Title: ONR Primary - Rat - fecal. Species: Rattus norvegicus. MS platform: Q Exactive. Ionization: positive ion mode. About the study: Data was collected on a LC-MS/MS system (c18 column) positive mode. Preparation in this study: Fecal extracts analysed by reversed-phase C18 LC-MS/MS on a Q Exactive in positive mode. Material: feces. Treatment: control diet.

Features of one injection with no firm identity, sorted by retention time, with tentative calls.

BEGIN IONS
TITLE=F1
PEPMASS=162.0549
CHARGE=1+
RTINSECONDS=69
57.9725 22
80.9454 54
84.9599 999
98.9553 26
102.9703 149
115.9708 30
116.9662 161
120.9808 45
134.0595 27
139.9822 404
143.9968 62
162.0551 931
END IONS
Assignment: Reads as magnesium adduct ion (MgC3H12N3OS+).

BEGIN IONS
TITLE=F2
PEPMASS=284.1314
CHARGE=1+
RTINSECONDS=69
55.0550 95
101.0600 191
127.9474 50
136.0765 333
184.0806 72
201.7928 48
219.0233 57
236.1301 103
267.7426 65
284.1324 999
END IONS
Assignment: Low-mass fragments fit 136.0765 C8H10NO+, 101.0600 C5H9O2+, 55.0550 C4H7+.

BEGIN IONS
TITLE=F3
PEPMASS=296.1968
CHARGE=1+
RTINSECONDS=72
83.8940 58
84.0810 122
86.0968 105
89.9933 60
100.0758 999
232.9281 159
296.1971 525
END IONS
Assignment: Ranked ion formulas (unconfirmed): C15H26N3O3+ (65% of fragment height). Top candidate: [M+H]+ of C15H25N3O3. Assuming C15H26N3O3+: assigned ions: 100.0758 C5H10NO+, 86.0968 C5H12N+, 84.0810 C5H10N+.

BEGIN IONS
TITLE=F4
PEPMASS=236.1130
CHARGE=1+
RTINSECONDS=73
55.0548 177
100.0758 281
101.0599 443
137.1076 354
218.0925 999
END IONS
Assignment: Ion formula probably C9H18NO6+. A better scan would help confirm this.

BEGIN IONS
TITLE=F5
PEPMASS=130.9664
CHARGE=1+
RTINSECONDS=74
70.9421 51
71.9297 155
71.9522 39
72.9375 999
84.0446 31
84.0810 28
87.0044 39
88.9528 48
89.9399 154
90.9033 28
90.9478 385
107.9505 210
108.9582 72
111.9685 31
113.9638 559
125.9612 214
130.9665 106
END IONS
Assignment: Reads as inorganic or metal-containing ion.

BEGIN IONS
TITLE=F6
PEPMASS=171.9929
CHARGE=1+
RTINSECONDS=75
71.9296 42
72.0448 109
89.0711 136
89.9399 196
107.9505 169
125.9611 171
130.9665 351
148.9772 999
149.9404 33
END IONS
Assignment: Reads as inorganic or metal-containing ion.

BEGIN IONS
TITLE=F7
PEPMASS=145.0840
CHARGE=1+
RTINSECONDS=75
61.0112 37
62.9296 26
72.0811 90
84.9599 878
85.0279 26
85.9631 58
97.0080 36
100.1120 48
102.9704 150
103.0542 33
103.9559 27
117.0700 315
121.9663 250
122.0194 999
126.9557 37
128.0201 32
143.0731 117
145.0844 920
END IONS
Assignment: Low-mass fragments fit 72.0811 C4H10N+.

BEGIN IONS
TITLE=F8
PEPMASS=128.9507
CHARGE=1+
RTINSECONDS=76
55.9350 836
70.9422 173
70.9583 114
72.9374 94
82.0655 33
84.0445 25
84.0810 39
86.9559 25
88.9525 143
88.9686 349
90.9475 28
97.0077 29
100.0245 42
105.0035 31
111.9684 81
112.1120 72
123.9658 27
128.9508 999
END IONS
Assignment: Reads as inorganic or metal-containing ion.

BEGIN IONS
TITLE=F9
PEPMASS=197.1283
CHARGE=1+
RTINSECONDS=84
75.0533 21
84.0810 309 C5H10N+ loss of C5H7NO2
113.9639 51
130.0865 143 C6H12NO2+ loss of C4H5N
134.0966 999 C9H12N+ loss of CH5NO2
136.0756 36
154.0872 41 C8H12NO2+ loss of C2H5N
197.1284 246 C10H17N2O2+ precursor
END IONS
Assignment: Likely alpha-Amino-1H-pyrrole-1-hexanoic acid, NC(CCCCn1cccc1)C(=O)O (C10H16N2O2, [M+H]+). Class: Carboxylic acids and derivatives.
Structure candidates for C10H16N2O2 [M+H]+, most likely first: alpha-Amino-1H-pyrrole-1-hexanoic acid, NC(CCCCn1cccc1)C(=O)O: 71%; something else: 29%

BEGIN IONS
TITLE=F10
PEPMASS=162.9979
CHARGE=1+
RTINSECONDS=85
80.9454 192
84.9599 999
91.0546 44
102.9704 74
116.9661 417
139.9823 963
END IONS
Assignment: Reads as inorganic or metal-containing ion.

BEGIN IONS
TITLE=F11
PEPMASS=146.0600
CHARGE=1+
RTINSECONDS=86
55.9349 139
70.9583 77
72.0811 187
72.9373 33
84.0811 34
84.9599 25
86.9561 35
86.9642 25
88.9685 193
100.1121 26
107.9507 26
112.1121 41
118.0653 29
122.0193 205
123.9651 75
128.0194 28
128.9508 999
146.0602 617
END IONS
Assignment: Ion formula C9H8NO+; adduct and structure open. A better scan would help confirm this. Much of the strong signal is not assigned to this ion.

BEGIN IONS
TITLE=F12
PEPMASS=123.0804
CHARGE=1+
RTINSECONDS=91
53.0392 35 C4H5+ loss of C4H6O
64.9280 27
67.0546 240 C5H7+ loss of C3H4O
75.0791 26
79.0182 111 C5H3O+ loss of C3H8
79.0545 280 C6H7+ loss of C2H4O
80.0499 60
81.0705 170 C6H9+ loss of C2H2O
88.0237 30
93.0705 34 C7H9+ loss of CH2O
95.0497 161 C6H7O+ loss of C2H4
95.0856 290 C7H11+ loss of CO
96.0447 111
97.0077 31
100.0248 130
105.0704 44 C8H9+ loss of H2O
123.0806 999 C8H11O+ precursor
END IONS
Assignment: Ion C8H11O+, likely [M+H]+ of C8H10O; structure open.

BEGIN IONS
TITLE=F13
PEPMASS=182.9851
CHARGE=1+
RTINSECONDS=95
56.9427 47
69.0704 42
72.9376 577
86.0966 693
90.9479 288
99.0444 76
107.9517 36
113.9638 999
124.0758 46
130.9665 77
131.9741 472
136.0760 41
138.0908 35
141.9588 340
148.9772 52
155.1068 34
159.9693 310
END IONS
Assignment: Reads as inorganic or metal-containing ion.

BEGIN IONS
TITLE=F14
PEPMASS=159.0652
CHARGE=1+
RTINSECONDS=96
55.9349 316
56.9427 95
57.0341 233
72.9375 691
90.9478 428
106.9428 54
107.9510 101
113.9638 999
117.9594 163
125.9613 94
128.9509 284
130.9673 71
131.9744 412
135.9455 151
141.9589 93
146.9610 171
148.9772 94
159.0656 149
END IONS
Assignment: Ion formula probably C7H11O4+. The call may need more than this one scan. Much of the strong signal is not assigned to this ion.

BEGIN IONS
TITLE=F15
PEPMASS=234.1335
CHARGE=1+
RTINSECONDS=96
72.0449 61 C3H6NO+ loss of C7H14O4
85.0650 29
88.0396 36
90.0552 26
98.0233 23
103.0754 29
104.0707 999 C4H10NO2+ loss of C6H10O3
116.0345 30
124.0761 33
130.0500 79 C5H8NO3+ loss of C5H12O2
184.0970 89 C9H14NO3+ loss of CH6O2
198.1124 23
202.1074 107 C9H16NO4+ loss of CH4O
211.9401 21
216.1233 93 C10H18NO4+ loss of H2O
234.1337 129 C10H20NO5+ precursor
END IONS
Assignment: Tentatively Methyl pantothenate, COC(=O)CCNC(=O)C(O)C(C)(C)CO (C10H19NO5, [M+H]+).
Structure candidates for C10H19NO5 [M+H]+, most likely first: Methyl pantothenate, COC(=O)CCNC(=O)C(O)C(C)(C)CO: 64%; something else: 36%

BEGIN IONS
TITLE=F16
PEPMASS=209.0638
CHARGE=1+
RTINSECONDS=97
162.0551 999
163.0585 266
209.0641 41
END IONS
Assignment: Ion C10H10NO4+, likely [M+H]+ of C10H9NO4; structure open. The selected precursor is its M+1 isotope peak.

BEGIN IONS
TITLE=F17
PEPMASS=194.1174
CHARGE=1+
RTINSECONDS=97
58.0657 203 C3H8N+ loss of C8H8O2
107.0492 18
135.0441 585 C8H7O2+ loss of C3H9N
194.1176 999 C11H16NO2+ precursor
END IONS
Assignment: [M]+ of C11H16NO2; a weak lead is (4-carboxyphenyl)methyl-trimethylazanium, C[N+](C)(C)Cc1ccc(C(=O)O)cc1 or something close to it.
Structure candidates for C11H16NO2 [M]+, most likely first: (4-carboxyphenyl)methyl-trimethylazanium, C[N+](C)(C)Cc1ccc(C(=O)O)cc1: 48%; (3-carboxyphenyl)methyl-trimethylazanium, C[N+](C)(C)Cc1cccc(C(=O)O)c1: 6%; something else: 46%

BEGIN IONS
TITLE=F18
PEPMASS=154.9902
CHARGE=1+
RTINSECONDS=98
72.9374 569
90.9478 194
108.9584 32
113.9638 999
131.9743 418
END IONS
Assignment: Reads as inorganic or metal-containing ion.

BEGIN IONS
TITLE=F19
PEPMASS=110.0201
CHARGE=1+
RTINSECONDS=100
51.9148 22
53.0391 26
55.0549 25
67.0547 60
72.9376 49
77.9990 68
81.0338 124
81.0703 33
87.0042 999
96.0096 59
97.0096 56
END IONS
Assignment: Reads as magnesium adduct ion (MgC2H4N3O+). A better scan would help confirm this.

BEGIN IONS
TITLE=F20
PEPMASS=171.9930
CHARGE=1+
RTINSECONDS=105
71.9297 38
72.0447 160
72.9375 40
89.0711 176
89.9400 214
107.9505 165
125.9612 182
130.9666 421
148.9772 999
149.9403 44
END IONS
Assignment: Reads as inorganic or metal-containing ion.

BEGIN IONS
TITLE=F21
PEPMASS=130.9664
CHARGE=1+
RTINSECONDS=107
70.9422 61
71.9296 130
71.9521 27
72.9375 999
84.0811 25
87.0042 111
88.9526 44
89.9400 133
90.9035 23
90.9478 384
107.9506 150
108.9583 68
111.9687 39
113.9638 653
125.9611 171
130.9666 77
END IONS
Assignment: Reads as inorganic or metal-containing ion.

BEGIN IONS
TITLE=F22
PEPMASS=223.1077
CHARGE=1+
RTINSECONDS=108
51.9708 36
52.0718 38
71.1005 42
123.0556 196 C6H7N2O+ loss of C5H8O2
147.9907 55
163.1234 232
174.9211 44
180.1024 260 C10H14NO2+ loss of HNCO
223.1085 999 C11H15N2O3+ precursor
END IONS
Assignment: Tentatively 5-(3-carbamoylpyridin-1-ium-1-yl)pentanoic acid, NC(=O)c1ccc[n+](CCCCC(=O)O)c1 (C11H15N2O3, [M]+). A better scan would help confirm this.
Structure candidates for C11H15N2O3 [M]+, most likely first: 5-(3-carbamoylpyridin-1-ium-1-yl)pentanoic acid, NC(=O)c1ccc[n+](CCCCC(=O)O)c1: 67%; something else: 33%

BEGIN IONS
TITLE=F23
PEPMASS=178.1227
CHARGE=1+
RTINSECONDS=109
58.0657 207 C3H8N+ loss of C8H8O
72.9375 56
86.1104 33
88.0219 93
90.9477 36
91.0541 72 C7H7+ loss of C4H9NO
119.0491 495 C8H7O+ loss of C3H9N
131.9741 63
137.1325 38
141.9606 40
150.0916 45 C9H12NO+ loss of C2H4
155.9748 58
172.0046 39
178.1227 999 C11H16NO+ precursor
END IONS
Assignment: Ion formula C11H16NO+; adduct and structure open. A better scan would help confirm this.
Structure candidates for C11H16NO [M]+, most likely first: (2-formylphenyl)methyl-trimethylazanium, C[N+](C)(C)Cc1ccccc1C=O: 30%; (3-formylphenyl)methyl-trimethylazanium, C[N+](C)(C)Cc1cccc(C=O)c1: 25%; trimethyl(phenacyl)azanium, C[N+](C)(C)CC(=O)c1ccccc1: 9%; (4-formylphenyl)methyl-trimethylazanium, C[N+](C)(C)Cc1ccc(C=O)cc1: 7%; something else: 29%

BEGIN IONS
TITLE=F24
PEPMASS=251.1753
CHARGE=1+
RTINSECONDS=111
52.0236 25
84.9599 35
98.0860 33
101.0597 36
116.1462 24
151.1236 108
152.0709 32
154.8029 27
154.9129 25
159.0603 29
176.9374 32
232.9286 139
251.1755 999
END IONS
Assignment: Low-mass fragments fit 152.0709 C8H10NO2+, 151.1236 C9H15N2+, 101.0597 C5H9O2+.

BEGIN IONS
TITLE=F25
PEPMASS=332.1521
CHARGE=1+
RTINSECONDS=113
72.0731 64
84.0815 79 C5H10N+
125.0604 288 C7H9O2+
138.0916 538 C8H12NO+ loss of C7H14O4S
150.0018 67 C7H4NOS+ loss of C8H22O4
156.1020 999 C8H14NO2+ loss of C7H12O3S
164.1248 75
172.2016 72
228.1169 71
268.9633 74
332.1540 965 C15H26NO5S+ precursor
END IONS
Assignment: Ion formula probably C15H26NO5S+.
